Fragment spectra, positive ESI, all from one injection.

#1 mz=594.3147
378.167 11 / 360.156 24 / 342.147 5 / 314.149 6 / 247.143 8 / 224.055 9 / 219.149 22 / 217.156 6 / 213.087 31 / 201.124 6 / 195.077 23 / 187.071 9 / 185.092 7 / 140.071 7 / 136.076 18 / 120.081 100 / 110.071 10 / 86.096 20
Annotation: Tentative formulas, best first: C31H45N3NaO7+ (score 0.09, explains 100%). By mass alone: 140.071 C7H10NO2+, 136.076 C8H10NO+, 120.081 C8H10N+, 110.071 C5H8N3+, 86.096 C5H12N+. Eluted at 257 s.

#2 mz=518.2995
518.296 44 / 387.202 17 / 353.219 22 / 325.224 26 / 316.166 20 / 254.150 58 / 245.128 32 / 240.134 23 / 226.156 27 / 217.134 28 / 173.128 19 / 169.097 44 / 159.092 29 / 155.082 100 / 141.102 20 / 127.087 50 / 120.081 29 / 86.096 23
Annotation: By mass alone: 159.092 C10H11N2+, 155.082 C7H11N2O2+, 141.102 C7H13N2O+, 127.087 C6H11N2O+, 120.081 C8H10N+, 86.096 C5H12N+. Eluted at 259 s.

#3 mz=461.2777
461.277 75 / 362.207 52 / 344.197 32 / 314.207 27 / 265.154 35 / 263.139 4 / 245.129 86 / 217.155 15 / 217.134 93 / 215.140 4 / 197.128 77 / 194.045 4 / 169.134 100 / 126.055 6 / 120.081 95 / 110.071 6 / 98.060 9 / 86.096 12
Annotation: By mass alone: 169.134 C9H17N2O+, 120.081 C8H10N+, 110.071 C5H8N3+, 98.060 C5H8NO+, 86.096 C5H12N+. Eluted at 259 s.

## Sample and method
Organism: Escherichia coli
Mass spectrometer: Q Exactive
Preparation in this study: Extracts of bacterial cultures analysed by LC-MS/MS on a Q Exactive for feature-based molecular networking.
Sample metadata: strain: Nissle
Study: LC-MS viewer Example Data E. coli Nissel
